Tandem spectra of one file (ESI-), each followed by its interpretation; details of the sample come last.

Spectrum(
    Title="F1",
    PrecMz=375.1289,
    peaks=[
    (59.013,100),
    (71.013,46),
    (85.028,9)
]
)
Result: Composition C16H23O10-; not identified further.

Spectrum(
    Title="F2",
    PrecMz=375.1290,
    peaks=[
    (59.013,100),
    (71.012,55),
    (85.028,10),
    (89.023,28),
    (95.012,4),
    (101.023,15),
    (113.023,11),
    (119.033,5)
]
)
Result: Composition C16H23O10-; not identified further.

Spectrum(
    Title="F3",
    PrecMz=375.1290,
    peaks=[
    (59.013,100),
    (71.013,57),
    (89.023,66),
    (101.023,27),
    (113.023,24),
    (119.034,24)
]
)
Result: Composition C16H23O10-; not identified further. Confidence 1.00.

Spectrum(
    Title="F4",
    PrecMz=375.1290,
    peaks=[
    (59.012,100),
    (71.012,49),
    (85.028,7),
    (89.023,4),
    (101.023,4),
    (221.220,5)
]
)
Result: Composition C16H23O10-; not identified further.

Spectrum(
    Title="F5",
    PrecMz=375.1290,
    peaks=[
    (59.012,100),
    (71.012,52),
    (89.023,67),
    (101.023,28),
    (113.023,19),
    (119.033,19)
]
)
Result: Composition C16H23O10-; not identified further.

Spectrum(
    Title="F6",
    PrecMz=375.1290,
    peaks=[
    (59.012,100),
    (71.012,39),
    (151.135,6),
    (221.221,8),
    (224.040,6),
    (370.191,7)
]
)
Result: Composition C16H23O10-; not identified further.

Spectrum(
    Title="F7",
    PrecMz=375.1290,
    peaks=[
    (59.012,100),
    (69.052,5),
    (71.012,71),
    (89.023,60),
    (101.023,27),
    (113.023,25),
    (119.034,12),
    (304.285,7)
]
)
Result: Composition C16H23O10-; not identified further.

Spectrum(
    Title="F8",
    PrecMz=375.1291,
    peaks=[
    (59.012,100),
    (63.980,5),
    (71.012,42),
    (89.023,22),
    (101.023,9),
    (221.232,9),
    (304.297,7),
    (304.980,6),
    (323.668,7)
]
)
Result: Composition C16H23O10-; not identified further.

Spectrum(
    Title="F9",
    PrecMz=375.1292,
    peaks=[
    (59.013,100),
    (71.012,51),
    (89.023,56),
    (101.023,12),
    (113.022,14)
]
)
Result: Composition C16H23O10-; not identified further.

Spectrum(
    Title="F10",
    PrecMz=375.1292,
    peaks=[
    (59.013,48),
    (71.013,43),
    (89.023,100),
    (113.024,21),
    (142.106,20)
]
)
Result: Composition C16H23O10-; not identified further.

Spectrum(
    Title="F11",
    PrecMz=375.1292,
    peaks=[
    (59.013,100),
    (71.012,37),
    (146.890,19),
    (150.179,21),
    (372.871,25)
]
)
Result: Tentative composition C16H23O10-.

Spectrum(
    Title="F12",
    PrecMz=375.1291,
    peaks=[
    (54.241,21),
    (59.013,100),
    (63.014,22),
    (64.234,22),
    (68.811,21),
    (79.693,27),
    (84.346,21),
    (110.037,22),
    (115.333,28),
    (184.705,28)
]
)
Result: Composition C16H23O10-; not identified further. This scan alone may not settle the call. Much of the strong signal is not assigned to this ion.

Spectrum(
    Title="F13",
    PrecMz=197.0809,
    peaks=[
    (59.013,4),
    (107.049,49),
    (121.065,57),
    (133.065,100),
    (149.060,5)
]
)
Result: Tentative composition C10H13O4-. Confidence 0.67.
Ranked candidates for C10H14O4 [M-H]-: Cc1ccc(C(O)(CO)CO)c(O)c1 (48%); other (52%)

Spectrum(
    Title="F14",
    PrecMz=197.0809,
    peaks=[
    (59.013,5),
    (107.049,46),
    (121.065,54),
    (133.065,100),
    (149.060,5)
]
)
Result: Tentative composition C10H13O4-. Confidence 0.67.
Ranked candidates for C10H14O4 [M-H]-: Cc1ccc(C(O)(CO)CO)c(O)c1 (48%); other (52%)

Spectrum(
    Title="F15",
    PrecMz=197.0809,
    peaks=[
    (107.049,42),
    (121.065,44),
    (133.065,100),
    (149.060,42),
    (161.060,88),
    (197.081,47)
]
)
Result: Tentative composition C10H13O4-. Confidence 0.67.
Ranked candidates for C10H14O4 [M-H]-: Cc1ccc(C(O)(CO)CO)c(O)c1 (48%); other (52%)
